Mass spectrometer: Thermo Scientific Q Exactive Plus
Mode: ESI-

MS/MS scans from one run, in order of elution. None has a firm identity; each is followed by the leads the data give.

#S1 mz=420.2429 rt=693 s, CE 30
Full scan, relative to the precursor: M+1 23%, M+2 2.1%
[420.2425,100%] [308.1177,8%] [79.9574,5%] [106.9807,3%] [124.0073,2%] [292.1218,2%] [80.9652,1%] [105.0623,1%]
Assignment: A weak lead: FA 18:1;O2 amide of taurine, C20H39NO6S, [M-H]-.
Assigned peaks: 80.9652 = HO3S-; 106.9807 = C2H3O3S-; 124.0073 = C2H6NO3S-; 292.1218 = C12H22NO5S-; 308.1177 = C12H22NO6S-; 420.2425 = C20H38NO6S- (precursor)

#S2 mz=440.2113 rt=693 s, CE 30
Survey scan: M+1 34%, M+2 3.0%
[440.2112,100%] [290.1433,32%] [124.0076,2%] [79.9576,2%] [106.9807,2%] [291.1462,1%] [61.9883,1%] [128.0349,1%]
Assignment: Formula candidates: C22H34NO6S- (score 0.70, explains 92%). Top candidate: [M-H]- of C22H35NO6S. Assuming C22H34NO6S-: fragments: 290.1433 C13H24NO4S-, 124.0076 C2H6NO3S-, 106.9807 C2H3O3S-. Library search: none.

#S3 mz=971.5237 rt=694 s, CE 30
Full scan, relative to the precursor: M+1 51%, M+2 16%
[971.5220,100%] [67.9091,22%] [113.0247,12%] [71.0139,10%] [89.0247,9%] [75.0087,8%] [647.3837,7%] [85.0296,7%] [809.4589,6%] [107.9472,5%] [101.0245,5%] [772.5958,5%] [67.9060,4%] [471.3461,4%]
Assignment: Tentative composition C49H79O19-.
Assigned peaks: 71.0139 = C3H3O2-; 75.0087 = C2H3O3-; 85.0296 = C4H5O2-; 89.0247 = C3H5O3-; 101.0245 = C4H5O3-; 113.0247 = C5H5O3-; 647.3837 = C29H59O15-; 971.5220 = C49H79O19- (precursor)

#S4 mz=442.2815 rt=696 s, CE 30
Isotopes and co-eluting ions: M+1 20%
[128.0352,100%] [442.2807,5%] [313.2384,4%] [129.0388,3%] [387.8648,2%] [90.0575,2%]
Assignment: Tentative composition C23H40NO7-. Class: Carboxylic acids and derivatives.
Assigned peaks: 128.0352 = C5H6NO3-; 442.2807 = C23H40NO7- (precursor)

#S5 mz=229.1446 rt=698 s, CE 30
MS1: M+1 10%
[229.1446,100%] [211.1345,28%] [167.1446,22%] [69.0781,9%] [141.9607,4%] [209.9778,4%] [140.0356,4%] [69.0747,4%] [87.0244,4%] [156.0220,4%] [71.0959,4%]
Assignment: Ion C12H21O4-, likely [M-H]- of C12H22O4; structure open. A better scan would help confirm this.
Assigned peaks: 167.1446 = C11H19O-; 211.1345 = C12H19O3-; 229.1446 = C12H21O4- (precursor)

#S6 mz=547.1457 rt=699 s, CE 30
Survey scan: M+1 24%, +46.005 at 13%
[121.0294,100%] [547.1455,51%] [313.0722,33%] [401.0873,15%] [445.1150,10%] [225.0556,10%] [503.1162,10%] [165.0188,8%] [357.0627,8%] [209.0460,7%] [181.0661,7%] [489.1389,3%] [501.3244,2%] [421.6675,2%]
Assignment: Ion C26H27O13-, likely [M-H]- of C26H28O13; structure open.
Assigned peaks: 121.0294 = C7H5O2-; 165.0188 = C8H5O4-; 181.0661 = C13H9O-; 209.0460 = C10H9O5-; 225.0556 = C14H9O3-; 313.0722 = C17H13O6-; 401.0873 = C20H17O9-; 445.1150 = C22H21O10-; 547.1455 = C26H27O13- (precursor)

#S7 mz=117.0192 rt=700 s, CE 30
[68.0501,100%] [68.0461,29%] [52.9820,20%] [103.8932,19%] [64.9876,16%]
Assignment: Tentative composition C4H5O4-. Some main peaks are unassigned, so the spectrum may be mixed. The spectrum may be mixed.

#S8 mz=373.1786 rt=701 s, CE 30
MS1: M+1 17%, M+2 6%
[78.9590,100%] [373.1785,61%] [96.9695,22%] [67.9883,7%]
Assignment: Tentative composition C18H30O6P-.
Assigned peaks: 78.9590 = O3P-; 96.9695 = H2O4P-; 373.1785 = C18H30O6P- (precursor)

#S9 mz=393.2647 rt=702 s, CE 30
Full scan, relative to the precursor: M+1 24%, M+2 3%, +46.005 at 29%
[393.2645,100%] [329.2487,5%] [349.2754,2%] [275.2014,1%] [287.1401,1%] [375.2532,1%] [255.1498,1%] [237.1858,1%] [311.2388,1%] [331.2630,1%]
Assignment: Likely Norcholic acid, CC(CC(=O)O)C1CCC2C3C(O)CC4CC(O)CCC4(C)C3CC(O)C12C or a close isomer (C23H38O5, [M-H]-). Class: Steroids and steroid derivatives.
Assigned peaks: 237.1858 = C15H25O2-; 275.2014 = C18H27O2-; 311.2388 = C22H31O-; 329.2487 = C22H33O2-; 349.2754 = C22H37O3-; 375.2532 = C23H35O4-; 393.2645 = C23H37O5- (precursor)
Ranked candidates for C23H38O5 [M-H]-: 0.14 Norcholic acid, CC(CC(=O)O)C1CCC2C3C(O)CC4CC(O)CCC4(C)C3CC(O)C12C; 0.08 CC(CCC(=O)O)C1CCC2C3C(O)CC4CC(O)CCC4C3CC(O)C12C; 0.08 CC(CCC(=O)O)C1CCC2C1C(O)CC1C2C(O)CC2CC(O)CCC21C; 0.07 Noravicholic acid, CC(CC(=O)O)C1C(O)CC2C3C(O)CC4CC(O)CCC4(C)C3CCC21C; 0.05 CC12CCC(O)CC1CC(O)C1C2CC(O)C2(C)C(CCCC(=O)O)CCC12; 0.58 something else

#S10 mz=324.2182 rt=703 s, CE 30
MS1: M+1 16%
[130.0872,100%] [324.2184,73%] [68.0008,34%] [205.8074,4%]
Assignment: Tentative composition C18H30NO4-.
Assigned peaks: 130.0872 = C6H12NO2-; 324.2184 = C18H30NO4- (precursor)
Ranked candidates for C18H31NO4 [M-H]-: 0.07 N-<9,10-dihydrojasmonoyl>-(S)-isoleucine, CCCCCC1C(=O)CCC1CC(=O)NC(C(=O)O)C(C)CC; 0.04 N-[[3-Hydroxy-2-(2-pentenyl)cyclopentyl]acetyl]isoleucine, CCC=CCC1C(O)CCC1CC(=O)NC(C(=O)O)C(C)CC; 0.89 something else

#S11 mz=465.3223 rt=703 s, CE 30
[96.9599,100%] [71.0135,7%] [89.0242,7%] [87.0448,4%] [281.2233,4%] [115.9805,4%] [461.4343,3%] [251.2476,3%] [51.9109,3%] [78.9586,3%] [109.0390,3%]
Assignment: Tentative composition C27H45O6-. A better scan would help confirm this. The spectrum may be mixed.

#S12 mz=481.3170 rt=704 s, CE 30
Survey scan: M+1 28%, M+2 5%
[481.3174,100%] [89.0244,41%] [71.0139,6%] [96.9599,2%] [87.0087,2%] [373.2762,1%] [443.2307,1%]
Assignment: Tentative composition C27H45O7-.
Assigned peaks: 71.0139 = C3H3O2-; 89.0244 = C3H5O3-; 481.3174 = C27H45O7- (precursor)

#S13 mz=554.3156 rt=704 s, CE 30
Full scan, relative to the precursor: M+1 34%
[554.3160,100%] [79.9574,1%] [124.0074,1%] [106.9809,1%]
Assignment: Ion C29H48NO7S-, likely [M-H]- of C29H49NO7S; structure open. Class: Steroids and steroid derivatives.
Assigned peaks: 106.9809 = C2H3O3S-; 124.0074 = C2H6NO3S-; 554.3160 = C29H48NO7S- (precursor)

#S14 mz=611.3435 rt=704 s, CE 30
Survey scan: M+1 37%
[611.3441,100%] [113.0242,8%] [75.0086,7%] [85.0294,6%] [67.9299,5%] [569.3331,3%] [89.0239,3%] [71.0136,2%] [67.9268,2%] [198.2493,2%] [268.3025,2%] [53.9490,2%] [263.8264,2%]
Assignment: Losses from the precursor: C2H2O to 569.3331. Formula candidates: C32H51O11- (score 0.76, explains 58%). Top candidate: [M-H]- of C32H52O11. Assuming C32H51O11-: fragment formulas: 569.3331 C30H49O10-, 113.0242 C5H5O3-, 89.0239 C3H5O3-, 85.0294 C4H5O2-, 75.0086 C2H3O3-, 71.0136 C3H3O2-. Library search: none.

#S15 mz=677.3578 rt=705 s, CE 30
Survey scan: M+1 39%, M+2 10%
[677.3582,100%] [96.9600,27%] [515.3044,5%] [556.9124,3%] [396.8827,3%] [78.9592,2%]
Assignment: Ion C33H57O12S-, likely [M-H]- of C33H58O12S; structure open. Class: Steroids and steroid derivatives.
Assigned peaks: 96.9600 = HO4S-; 515.3044 = C27H47O7S-; 677.3582 = C33H57O12S- (precursor)
Ranked candidates for C33H58O12S [M-H]-: 0.27 COC1C(OS(=O)(=O)O)COC(OC(CCC(C)C2CC(O)C3C2(C)CCC2C4(C)CCC(O)CC4C(O)CC23O)C(C)C)C1O; 0.09 COC1C(COS(=O)(=O)O)OC(OC(CCC(C)C2CC(O)C3C2(C)CCC2C4(C)CCC(O)CC4C(O)CC23O)C(C)C)C1O; 0.05 CC(C)CCCC(CO)C1CCC2C3CC(O)C4CC(OS(=O)(=O)O)CCC4(C)C3CC(OC3OC(CO)C(O)C(O)C3O)C12C; 0.59 something else

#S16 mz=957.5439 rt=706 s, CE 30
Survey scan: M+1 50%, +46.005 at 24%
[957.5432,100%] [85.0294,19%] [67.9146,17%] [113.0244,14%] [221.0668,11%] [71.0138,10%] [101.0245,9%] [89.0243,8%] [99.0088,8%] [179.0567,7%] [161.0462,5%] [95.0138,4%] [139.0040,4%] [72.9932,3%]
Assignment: Ion C49H81O18-, likely [M-H]- of C49H82O18; structure open.
Assigned peaks: 71.0138 = C3H3O2-; 72.9932 = C2HO3-; 85.0294 = C4H5O2-; 89.0243 = C3H5O3-; 95.0138 = C5H3O2-; 99.0088 = C4H3O3-; 101.0245 = C4H5O3-; 113.0244 = C5H5O3-; 161.0462 = C6H9O5-; 179.0567 = C6H11O6-; 221.0668 = C8H13O7-; 957.5432 = C49H81O18- (precursor)
Ranked candidates for C49H82O18 [M-H]-: 0.15 CC1CC2(C)C(CC=C3C4CC(C)(C)CCC4(C)C(OC4OC(CO)C(O)C(O)C4O)CC32C)C2(C)CCC(OC3OC(CO)C(O)C(O)C3OC3OC(CO)C(O)C(O)C3O)C(C)(CO)C12; 0.04 COC1C=C2C3CC(C)(C)CCC3(CO)C(O)CC2(C)C2(C)CCC3C(C)(C)C(OC4OC(COC5OC(CO)C(O)C(O)C5O)C(OC5OC(C)C(O)C(O)C5O)C(O)C4O)CCC3(C)C12; 0.81 something else

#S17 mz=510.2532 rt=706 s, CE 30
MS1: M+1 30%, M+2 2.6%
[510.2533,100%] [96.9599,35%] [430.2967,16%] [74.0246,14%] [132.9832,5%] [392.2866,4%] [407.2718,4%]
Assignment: [M-H]- of C26H41NO7S, probably CC(CCC(=O)NCC(=O)O)C1CCC2C3CC=C4CC(OS(=O)(=O)O)CCC4(C)C3CCC12C. Class: Steroids and steroid derivatives.
Assigned peaks: 74.0246 = C2H4NO2- glycinate; 96.9599 = HO4S- hydrogen sulfate; 430.2967 = C26H40NO4-; 510.2533 = C26H40NO7S- (precursor)
Ranked candidates for C26H41NO7S [M-H]-: 0.74 CC(CCC(=O)NCC(=O)O)C1CCC2C3CC=C4CC(OS(=O)(=O)O)CCC4(C)C3CCC12C; 0.26 something else

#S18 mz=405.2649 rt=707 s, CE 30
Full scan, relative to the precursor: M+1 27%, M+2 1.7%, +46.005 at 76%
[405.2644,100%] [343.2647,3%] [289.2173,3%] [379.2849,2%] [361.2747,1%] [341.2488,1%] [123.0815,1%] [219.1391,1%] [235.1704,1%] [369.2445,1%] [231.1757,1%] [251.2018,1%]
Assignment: Likely 7-Ketodeoxycholic acid, CC(CCC(=O)O)C1CCC2C3C(=O)CC4CC(O)CCC4(C)C3CC(O)C12C or a close isomer (C24H38O5, [M-H]-). Class: Steroids and steroid derivatives.
Assigned peaks: 123.0815 = C8H11O-; 219.1391 = C14H19O2-; 231.1757 = C16H23O-; 235.1704 = C15H23O2-; 251.2018 = C16H27O2-; 289.2173 = C19H29O2-; 341.2488 = C23H33O2-; 343.2647 = C23H35O2-; 361.2747 = C23H37O3-; 405.2644 = C24H37O5- (precursor)
Ranked candidates for C24H38O5 [M-H]-: 0.34 7-Ketodeoxycholic acid, CC(CCC(=O)O)C1CCC2C3C(=O)CC4CC(O)CCC4(C)C3CC(O)C12C; 0.66 something else

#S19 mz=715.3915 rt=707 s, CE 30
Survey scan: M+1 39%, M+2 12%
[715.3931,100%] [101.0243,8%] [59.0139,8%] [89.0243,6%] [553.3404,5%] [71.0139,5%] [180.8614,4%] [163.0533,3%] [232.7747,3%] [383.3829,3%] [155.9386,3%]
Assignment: Ion C36H59O14-, likely [M-H]- of C36H60O14; structure open.
Assigned peaks: 59.0139 = C2H3O2-; 71.0139 = C3H3O2-; 89.0243 = C3H5O3-; 101.0243 = C4H5O3-; 715.3931 = C36H59O14- (precursor)

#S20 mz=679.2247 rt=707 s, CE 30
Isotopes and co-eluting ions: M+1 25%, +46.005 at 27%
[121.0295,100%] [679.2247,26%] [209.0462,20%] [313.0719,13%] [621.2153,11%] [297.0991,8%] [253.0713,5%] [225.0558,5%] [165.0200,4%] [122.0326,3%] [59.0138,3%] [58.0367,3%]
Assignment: Ion C32H39O16-, likely [M-H]- of C32H40O16; structure open.
Assigned peaks: 121.0295 = C7H5O2-; 209.0462 = C10H9O5-; 225.0558 = C14H9O3-; 253.0713 = C12H13O6-; 313.0719 = C17H13O6-; 679.2247 = C32H39O16- (precursor)

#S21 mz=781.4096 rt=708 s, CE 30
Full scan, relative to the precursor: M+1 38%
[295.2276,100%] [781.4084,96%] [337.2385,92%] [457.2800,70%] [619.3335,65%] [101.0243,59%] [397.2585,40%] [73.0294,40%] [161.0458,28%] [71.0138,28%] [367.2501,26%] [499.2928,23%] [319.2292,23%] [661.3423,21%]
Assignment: No confident formula. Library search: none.

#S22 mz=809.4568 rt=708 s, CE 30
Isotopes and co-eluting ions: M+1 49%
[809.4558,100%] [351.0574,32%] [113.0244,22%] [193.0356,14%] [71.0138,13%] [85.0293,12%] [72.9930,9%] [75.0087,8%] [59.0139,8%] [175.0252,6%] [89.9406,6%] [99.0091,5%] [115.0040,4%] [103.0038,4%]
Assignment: No confident formula. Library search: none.

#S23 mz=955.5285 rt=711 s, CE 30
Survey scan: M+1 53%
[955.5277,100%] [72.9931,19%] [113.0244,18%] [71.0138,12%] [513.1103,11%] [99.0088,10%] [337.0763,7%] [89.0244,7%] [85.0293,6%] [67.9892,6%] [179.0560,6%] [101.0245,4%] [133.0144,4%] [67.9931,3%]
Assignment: Tentative composition C49H79O18-.
Assigned peaks: 71.0138 = C3H3O2-; 72.9931 = C2HO3-; 85.0293 = C4H5O2-; 89.0244 = C3H5O3-; 99.0088 = C4H3O3-; 101.0245 = C4H5O3-; 113.0244 = C5H5O3-; 133.0144 = C4H5O5-; 179.0560 = C6H11O6-; 513.1103 = C18H25O17-; 955.5277 = C49H79O18- (precursor)

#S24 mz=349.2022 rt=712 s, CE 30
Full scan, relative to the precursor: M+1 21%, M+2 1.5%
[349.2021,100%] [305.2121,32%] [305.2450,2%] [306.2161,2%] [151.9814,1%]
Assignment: Ion C20H29O5-, likely [M-H]- of C20H30O5; structure open.
Assigned peaks: 305.2121 = C19H29O3-; 349.2021 = C20H29O5- (precursor)
Ranked candidates for C20H30O5 [M-H]-: 0.37 CC1C2=CC(=O)OC2(O)CC2C1C(O)CC1C(C)(CO)CCCC21C; 0.63 something else

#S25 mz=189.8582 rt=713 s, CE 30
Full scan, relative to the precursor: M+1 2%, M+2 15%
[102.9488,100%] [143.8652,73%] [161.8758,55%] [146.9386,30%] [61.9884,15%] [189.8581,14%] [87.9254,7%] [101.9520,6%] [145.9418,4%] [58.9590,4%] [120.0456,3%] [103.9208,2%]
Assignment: Likely inorganic or metal-containing ion.

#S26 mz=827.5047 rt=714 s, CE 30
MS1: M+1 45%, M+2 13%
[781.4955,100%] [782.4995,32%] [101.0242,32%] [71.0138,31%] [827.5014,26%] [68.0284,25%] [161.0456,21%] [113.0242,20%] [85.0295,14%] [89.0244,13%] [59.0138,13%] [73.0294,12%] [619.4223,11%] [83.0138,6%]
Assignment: No confident formula. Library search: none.

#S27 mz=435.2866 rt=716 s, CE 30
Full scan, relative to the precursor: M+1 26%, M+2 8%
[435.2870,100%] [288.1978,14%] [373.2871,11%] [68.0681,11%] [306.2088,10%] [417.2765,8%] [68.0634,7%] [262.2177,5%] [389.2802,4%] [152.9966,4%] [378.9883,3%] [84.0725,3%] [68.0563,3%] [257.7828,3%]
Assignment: Tentative composition C24H39N2O5-.

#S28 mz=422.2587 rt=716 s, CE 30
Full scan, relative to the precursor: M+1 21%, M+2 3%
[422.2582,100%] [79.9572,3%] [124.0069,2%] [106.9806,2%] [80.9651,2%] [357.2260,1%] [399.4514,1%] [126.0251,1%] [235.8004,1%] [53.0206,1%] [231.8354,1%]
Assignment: Ion C20H40NO6S-, likely [M-H]- of C20H41NO6S; structure open. Class: Fatty Acyls.
Assigned peaks: 80.9651 = HO3S-; 106.9806 = C2H3O3S-; 124.0069 = C2H6NO3S-; 422.2582 = C20H40NO6S- (precursor)

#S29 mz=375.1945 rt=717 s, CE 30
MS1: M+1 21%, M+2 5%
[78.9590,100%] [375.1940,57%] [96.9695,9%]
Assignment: Ion C18H32O6P-, likely [M-H]- of C18H33O6P; structure open.
Assigned peaks: 78.9590 = O3P-; 96.9695 = H2O4P-; 375.1940 = C18H32O6P- (precursor)
